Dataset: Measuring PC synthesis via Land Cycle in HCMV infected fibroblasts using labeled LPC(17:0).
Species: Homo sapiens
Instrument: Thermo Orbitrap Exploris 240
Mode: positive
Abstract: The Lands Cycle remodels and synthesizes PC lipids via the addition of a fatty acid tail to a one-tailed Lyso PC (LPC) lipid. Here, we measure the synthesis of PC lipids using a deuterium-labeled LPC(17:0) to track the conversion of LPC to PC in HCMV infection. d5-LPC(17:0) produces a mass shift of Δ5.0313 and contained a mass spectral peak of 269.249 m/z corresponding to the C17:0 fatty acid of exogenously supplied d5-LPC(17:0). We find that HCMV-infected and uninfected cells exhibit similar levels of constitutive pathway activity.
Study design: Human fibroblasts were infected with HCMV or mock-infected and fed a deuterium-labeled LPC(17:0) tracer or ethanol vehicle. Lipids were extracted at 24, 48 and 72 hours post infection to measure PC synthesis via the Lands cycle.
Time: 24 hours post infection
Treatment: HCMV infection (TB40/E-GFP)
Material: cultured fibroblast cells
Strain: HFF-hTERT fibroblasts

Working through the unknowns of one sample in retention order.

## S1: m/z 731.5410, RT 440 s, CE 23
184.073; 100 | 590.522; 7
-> The ion is C40H77NO8P+. What was isolated is the M+1 isotope of that ion. Confidence 0.98. The spectrum may be mixed.

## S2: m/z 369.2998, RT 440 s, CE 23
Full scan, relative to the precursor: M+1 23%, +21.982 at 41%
369.300; 100 <C22H41O4+ precursor> | 127.112; 25 <C8H15O+> | 57.070; 13 <C4H9+> | 81.070; 7 <C6H9+> | 99.080; 4 <C6H11O+> | 109.101; 3 <C8H13+> | 155.143; 1 <C10H19O+> | 225.185; 1 <C14H25O2+> | 71.086; 1 <C5H11+> | 67.054; 1 | 145.122; 1
-> Ion formula probably C22H41O4+.

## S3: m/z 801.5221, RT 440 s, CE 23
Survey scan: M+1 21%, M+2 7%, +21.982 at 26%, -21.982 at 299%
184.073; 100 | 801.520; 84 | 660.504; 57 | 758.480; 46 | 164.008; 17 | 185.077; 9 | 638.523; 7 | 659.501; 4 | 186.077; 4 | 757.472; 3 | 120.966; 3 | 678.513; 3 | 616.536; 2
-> The ion is C44H76NNaO8P+. What was isolated is the M+1 isotope of that ion. Confidence 0.93.

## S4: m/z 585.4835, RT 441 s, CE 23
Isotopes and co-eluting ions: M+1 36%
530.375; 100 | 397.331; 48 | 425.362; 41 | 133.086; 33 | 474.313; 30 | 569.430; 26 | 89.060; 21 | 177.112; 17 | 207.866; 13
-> No confident match or formula.

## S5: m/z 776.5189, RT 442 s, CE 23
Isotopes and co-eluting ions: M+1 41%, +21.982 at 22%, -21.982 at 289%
776.519; 100 <C42H76NNaO8P+ precursor> | 635.500; 85 <C40H68NaO4+> | 733.477; 68 <C40H71NaO8P+> | 184.073; 44 | 164.008; 31 <C2H8NNaO4P+> | 591.534; 19 | 613.518; 9 | 120.966; 5 | 185.077; 4 | 653.509; 4 | 387.289; 2
-> Ion formula probably C42H76NNaO8P+. Likely class: Glycerophospholipids. Confidence 0.82.

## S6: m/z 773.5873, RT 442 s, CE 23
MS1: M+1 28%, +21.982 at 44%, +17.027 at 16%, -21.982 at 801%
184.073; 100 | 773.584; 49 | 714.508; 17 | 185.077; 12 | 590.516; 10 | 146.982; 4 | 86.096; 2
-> Ion formula probably C43H83NO8P+.

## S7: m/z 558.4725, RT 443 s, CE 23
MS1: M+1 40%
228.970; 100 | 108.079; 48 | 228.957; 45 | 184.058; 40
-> Ion formula probably C32H64NO6+. A better scan would help confirm this. Some main peaks are unassigned, so the spectrum may be mixed.

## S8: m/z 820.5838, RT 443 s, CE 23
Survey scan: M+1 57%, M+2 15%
184.073; 100 <C5H15NO4P+> | 820.585; 21 <C47H83NO8P+ precursor>
-> Ion C47H83NO8P+, likely [M+H]+ of C47H82NO8P; structure open. Confidence 0.91.

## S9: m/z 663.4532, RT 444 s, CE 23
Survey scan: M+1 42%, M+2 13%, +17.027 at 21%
607.390; 100 <C38H56O4P+> | 551.328; 83 <C34H48O4P+> | 663.453; 39 <C42H64O4P+ precursor> | 495.265; 24 <C30H40O4P+> | 608.394; 3 | 552.331; 2
-> Likely Tris(2,4-di-tert-butylphenyl)phosphate, CC(C)(C)c1ccc(OP(=O)(Oc2ccc(C(C)(C)C)cc2C(C)(C)C)Oc2ccc(C(C)(C)C)cc2C(C)(C)C)c(C(C)(C)C)c1 (C42H63O4P, [M+H]+). Confidence 0.78.
Structure candidates for C42H63O4P [M+H]+, most likely first: Tris(2,4-di-tert-butylphenyl)phosphate, CC(C)(C)c1ccc(OP(=O)(Oc2ccc(C(C)(C)C)cc2C(C)(C)C)Oc2ccc(C(C)(C)C)cc2C(C)(C)C)c(C(C)(C)C)c1, p=0.78; not listed, p=0.22

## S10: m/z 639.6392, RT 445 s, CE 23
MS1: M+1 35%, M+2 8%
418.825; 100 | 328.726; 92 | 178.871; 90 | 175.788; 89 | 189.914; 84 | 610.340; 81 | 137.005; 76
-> Likely inorganic or metal-containing ion. Confidence 0.65.

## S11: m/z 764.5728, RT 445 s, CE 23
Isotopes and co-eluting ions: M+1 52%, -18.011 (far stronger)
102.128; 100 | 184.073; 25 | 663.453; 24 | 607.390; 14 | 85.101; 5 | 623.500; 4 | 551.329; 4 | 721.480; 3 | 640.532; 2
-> No confident match or formula.

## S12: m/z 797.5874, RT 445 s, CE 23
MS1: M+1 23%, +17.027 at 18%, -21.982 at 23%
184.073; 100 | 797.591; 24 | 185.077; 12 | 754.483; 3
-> Ion formula probably C45H83NO8P+.

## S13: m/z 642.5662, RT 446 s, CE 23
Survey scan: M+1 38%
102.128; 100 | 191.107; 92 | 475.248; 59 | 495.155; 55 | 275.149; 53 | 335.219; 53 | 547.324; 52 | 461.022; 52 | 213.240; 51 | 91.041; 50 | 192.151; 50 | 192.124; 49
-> The ion is C38H76NO6+. A better scan would help confirm this.

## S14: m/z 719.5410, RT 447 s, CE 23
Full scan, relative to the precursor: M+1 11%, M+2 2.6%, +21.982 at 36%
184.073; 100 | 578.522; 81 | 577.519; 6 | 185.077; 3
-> The ion is C39H77NO8P+. What was isolated is the M+1 isotope of that ion. Confidence 0.97.

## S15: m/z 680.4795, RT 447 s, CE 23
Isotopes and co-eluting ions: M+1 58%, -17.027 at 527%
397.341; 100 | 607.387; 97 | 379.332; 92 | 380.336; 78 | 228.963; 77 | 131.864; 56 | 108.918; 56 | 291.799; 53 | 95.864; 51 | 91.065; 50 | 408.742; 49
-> The ion is C42H67NO4P+. Another ion of the same compound would help confirm this.

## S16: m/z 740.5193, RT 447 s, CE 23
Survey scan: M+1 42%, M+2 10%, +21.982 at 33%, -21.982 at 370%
740.518; 100 <C39H76NNaO8P+ precursor> | 184.073; 84 | 164.008; 60 <C2H8NNaO4P+> | 697.476; 59 <C37H71NaO8P+> | 599.500; 44 <C37H68NaO4+> | 577.518; 18 | 185.077; 11 | 120.966; 6 | 681.489; 4 | 617.507; 3 | 616.532; 2
-> Ion formula probably C39H76NNaO8P+. Confidence 0.81.

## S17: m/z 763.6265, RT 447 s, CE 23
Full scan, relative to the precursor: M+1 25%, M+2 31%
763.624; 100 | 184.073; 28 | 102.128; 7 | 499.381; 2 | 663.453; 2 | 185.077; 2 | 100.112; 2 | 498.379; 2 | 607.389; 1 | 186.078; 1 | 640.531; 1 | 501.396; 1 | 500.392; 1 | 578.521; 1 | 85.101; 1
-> Unknown.

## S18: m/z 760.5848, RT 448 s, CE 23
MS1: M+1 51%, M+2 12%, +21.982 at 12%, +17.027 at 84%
184.073; 100 <C5H15NO4P+> | 760.584; 24 <C42H83NO8P+ precursor>
-> Ion C42H83NO8P+, likely [M+H]+ of C42H82NO8P; structure open. A better scan would help confirm this. Confidence 0.88.

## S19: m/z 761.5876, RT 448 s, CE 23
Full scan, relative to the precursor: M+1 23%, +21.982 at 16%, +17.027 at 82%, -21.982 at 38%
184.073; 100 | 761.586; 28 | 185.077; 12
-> Likely the lipid PC 34:1 (C42H82NO8P, [M+H]+). What was isolated is the M+1 isotope of that ion. Confidence 0.77.
